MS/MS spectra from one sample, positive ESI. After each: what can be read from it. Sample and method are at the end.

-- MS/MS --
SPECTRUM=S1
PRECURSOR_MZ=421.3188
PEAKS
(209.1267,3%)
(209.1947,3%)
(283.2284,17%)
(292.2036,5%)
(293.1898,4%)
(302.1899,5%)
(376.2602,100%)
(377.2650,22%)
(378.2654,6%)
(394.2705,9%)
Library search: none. Formula candidates: C23H41N4O3+, score 0.12. Losses from the precursor: C2H7N to 376.2602. RT = 336 s

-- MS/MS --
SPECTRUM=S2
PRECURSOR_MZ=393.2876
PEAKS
(209.1294,6%) (C11H17N2O2+)
(292.2012,8%) (C16H26N3O2+)
(293.1880,5%)
(302.1840,6%)
(376.2592,100%) (C21H34N3O3+ (NH3 lost))
(377.2615,21%)
(378.2640,7%)
[M+NH4]+ of C21H33N3O3; best candidate, uncertain: CC(C)(C)C(=O)Nc1cc(NC(=O)C(C)(C)C)cc(NC(=O)C(C)(C)C)c1. Class: Benzene and substituted derivatives. RT = 336 s.
Ranked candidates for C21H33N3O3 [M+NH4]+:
- CC(C)(C)C(=O)Nc1cc(NC(=O)C(C)(C)C)cc(NC(=O)C(C)(C)C)c1 0.67
- N-[3,5-bis(2-methylbutanoylamino)phenyl]-2-methylbutanamide, CCC(C)C(=O)Nc1cc(NC(=O)C(C)CC)cc(NC(=O)C(C)CC)c1 0.05
- none of these 0.28

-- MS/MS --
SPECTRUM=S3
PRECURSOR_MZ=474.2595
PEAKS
(120.9658,8%)
(172.9509,4%)
(195.0024,17%) (C3H9NaO6P+)
(210.9708,4%)
(228.9779,4%)
(246.9874,3%)
(308.9450,5%)
(311.1905,4%)
(311.2596,32%) (C19H35O3+)
(312.2616,9%)
(351.2489,6%) (C19H36NaO4+)
(413.2047,12%) (C19H35NaO6P+ (C2H7NO lost))
(414.2116,4%)
(429.1724,6%)
(431.2160,100%) (C19H37NaO7P+ (C2H5N lost))
(432.2203,27%)
(433.2274,5%)
(447.1812,28%)
(448.1871,13%)
(449.1933,4%)
(465.1912,3%)
(474.2615,8%) (C21H42NNaO7P+ (precursor))
Tentatively the lipid LPE 16:1 (C21H42NO7P, [M+Na]+). RT = 364 s

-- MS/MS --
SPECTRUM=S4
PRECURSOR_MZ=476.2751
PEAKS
(120.9658,7%)
(154.9430,6%)
(172.9520,4%)
(176.9920,3%)
(190.9613,4%)
(195.0029,10%) (C3H9NaO6P+)
(228.9786,6%)
(246.9892,4%)
(308.9461,14%)
(313.2740,49%) (C19H37O3+)
(314.2771,12%)
(326.9553,4%)
(353.2681,5%)
(364.9690,6%)
(415.2222,12%) (C19H37NaO6P+ (C2H7NO lost))
(433.2325,100%) (C19H39NaO7P+ (C2H5N lost))
(434.2368,22%)
(449.1978,23%)
(450.2000,6%)
(467.2076,17%)
(468.2121,4%)
(476.2723,8%) (C21H44NNaO7P+ (precursor))
Tentatively the lipid LPE 16:0 (C21H44NO7P, [M+Na]+). RT = 389 s

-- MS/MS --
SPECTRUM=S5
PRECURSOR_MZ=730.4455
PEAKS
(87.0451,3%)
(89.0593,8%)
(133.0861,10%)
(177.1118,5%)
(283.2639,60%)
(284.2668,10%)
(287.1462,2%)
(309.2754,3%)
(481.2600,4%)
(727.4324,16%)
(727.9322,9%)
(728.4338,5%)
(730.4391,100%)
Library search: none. No formula scored well. Low-mass fragments fit 89.0593 C4H9O2+. RT = 451 s

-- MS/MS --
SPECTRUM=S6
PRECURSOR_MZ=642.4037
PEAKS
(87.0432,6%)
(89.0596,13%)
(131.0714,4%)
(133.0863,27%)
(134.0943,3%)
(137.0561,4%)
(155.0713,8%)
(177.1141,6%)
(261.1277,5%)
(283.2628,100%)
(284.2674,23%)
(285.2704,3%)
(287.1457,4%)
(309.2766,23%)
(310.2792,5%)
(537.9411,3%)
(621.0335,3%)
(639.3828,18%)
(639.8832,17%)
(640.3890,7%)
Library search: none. No formula scored well. Low-mass fragments fit 89.0596 C4H9O2+, 87.0432 C4H7O2+. RT = 455 s

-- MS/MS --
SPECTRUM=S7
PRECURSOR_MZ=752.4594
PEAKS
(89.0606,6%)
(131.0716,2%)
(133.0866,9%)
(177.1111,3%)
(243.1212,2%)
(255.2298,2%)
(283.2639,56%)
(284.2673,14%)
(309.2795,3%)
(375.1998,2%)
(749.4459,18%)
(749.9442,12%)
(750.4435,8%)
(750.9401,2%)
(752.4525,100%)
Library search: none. No formula scored well. Low-mass fragments fit 89.0606 C4H9O2+. RT = 456 s

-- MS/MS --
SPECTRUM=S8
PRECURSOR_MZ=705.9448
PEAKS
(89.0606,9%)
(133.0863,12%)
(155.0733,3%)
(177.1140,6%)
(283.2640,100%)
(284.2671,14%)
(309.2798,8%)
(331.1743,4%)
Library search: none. No formula scored well. Low-mass fragments fit 89.0606 C4H9O2+. RT = 457 s

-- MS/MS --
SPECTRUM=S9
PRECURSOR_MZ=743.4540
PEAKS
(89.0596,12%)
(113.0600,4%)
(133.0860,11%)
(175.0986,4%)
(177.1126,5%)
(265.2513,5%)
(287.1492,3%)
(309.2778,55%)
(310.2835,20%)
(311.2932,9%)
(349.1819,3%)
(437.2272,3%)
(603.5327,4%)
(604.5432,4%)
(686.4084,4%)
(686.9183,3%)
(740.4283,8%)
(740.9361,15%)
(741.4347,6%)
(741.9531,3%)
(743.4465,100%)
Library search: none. No formula scored well. Low-mass fragments fit 113.0600 C6H9O2+, 89.0596 C4H9O2+. RT = 464 s

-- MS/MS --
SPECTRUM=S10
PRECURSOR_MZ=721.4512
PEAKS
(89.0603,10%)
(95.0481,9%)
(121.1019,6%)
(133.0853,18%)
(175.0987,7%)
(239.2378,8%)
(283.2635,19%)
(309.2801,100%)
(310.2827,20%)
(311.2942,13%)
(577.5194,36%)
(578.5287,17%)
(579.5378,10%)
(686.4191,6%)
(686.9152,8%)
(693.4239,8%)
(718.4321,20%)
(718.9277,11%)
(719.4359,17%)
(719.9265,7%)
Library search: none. No formula scored well. Low-mass fragments fit 121.1019 C9H13+, 89.0603 C4H9O2+. RT = 464 s

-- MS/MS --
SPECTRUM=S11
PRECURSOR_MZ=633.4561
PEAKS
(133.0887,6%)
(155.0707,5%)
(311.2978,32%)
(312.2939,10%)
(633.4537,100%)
Best ion formula, uncertain: C34H65O10+. A better scan would help confirm this. RT = 478 s

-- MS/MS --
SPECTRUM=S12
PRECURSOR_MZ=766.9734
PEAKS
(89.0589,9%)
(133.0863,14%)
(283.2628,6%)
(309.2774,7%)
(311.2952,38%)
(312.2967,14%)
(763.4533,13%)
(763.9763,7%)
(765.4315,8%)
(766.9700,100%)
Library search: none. No formula scored well. Low-mass fragments fit 89.0589 C4H9O2+. RT = 478 s

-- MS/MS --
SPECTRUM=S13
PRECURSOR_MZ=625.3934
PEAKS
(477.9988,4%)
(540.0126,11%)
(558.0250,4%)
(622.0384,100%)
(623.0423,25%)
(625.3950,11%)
Best ion formula, uncertain: C34H57O10+. The call may need more than this one scan. Much of the strong signal is not assigned to this ion. RT = 519 s

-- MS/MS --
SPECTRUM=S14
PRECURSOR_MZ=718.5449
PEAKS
(95.0892,3%)
(135.1191,3%)
(239.2372,5%) (C16H31O+)
(265.2584,8%)
(308.3011,4%)
(339.2914,6%)
(575.5139,40%) (C34H72O4P+)
(576.5135,17%) (C33H71NO4P+)
(577.5265,100%)
(578.5289,40%)
(579.5366,11%) (C37H71O4+)
The ion is C39H77NO8P+. Class: Glycerophospholipids. RT = 547 s

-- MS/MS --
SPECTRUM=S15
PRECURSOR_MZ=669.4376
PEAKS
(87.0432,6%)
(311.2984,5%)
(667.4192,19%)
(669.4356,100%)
Best ion formula, uncertain: C40H61O8+. RT = 558 s

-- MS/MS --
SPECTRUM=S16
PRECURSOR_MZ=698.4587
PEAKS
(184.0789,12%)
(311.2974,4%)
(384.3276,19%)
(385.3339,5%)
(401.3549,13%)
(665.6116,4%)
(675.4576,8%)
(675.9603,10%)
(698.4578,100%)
Reads as siloxane background ion. A better scan would help confirm this. RT = 570 s

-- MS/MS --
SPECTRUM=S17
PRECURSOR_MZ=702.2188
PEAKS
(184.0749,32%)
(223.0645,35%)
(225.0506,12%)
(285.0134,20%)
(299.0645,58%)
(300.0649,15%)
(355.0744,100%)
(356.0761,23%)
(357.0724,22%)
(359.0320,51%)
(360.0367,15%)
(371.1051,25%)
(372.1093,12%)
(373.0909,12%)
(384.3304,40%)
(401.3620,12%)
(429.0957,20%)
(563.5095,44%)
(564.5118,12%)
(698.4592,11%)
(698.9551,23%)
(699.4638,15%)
Reads as siloxane background ion. A better scan would help confirm this. RT = 573 s

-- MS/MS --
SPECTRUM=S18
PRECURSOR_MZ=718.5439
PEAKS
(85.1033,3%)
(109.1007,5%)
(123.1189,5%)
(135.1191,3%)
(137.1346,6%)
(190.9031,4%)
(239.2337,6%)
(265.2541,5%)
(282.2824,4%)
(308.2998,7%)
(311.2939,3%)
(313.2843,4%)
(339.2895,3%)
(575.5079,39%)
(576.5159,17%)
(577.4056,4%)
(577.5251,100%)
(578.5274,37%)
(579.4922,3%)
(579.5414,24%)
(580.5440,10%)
The ion is C39H77NO8P+. A better scan would help confirm this. RT = 576 s

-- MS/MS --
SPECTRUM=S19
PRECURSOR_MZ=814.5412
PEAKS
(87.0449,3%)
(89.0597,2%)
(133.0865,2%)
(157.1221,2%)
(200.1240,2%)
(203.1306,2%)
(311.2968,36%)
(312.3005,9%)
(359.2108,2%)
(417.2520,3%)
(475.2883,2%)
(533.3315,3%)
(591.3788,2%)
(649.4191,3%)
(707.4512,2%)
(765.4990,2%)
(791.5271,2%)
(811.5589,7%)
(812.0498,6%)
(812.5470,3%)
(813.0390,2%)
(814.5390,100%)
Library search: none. No formula scored well. Low-mass fragments fit 87.0449 C4H7O2+. RT = 607 s

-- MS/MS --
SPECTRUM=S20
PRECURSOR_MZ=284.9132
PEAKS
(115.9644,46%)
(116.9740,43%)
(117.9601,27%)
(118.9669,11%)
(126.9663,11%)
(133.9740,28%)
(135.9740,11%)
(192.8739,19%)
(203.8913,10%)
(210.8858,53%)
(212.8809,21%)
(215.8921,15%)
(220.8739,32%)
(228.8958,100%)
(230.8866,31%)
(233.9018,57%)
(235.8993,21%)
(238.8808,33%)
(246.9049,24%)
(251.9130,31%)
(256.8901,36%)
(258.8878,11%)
Reads as inorganic or metal-containing ion. RT = 614 s

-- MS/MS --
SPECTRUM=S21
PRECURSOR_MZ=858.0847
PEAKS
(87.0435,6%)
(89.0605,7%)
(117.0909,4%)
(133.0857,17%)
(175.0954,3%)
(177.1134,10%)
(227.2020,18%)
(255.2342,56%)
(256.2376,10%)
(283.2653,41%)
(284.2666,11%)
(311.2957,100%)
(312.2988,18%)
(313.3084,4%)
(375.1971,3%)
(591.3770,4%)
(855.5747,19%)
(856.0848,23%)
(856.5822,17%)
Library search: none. No formula scored well. Low-mass fragments fit 89.0605 C4H9O2+, 87.0435 C4H7O2+. RT = 624 s

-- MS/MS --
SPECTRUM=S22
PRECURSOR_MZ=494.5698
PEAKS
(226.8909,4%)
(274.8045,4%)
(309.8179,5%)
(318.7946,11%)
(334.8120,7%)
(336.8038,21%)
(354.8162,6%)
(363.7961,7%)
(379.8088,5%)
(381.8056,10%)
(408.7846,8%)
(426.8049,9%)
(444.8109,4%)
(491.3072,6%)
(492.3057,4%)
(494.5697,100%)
Reads as inorganic or metal-containing ion. RT = 632 s

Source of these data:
Organism: Leptospira
Acquired on: maXis
Study design: Three Leptospira strains were grown in two media, a minimal medium and a medium with vitamin B12, to compare their metabolite profiles. Blanks and standard mixes were run alongside the cultures.
Method: C18 LC-MS/MS positive mode, maXis
Strain: Paris
Medium: medium with vitamin B12
Title: Leptospira-media-test
Keywords: Leptospira media
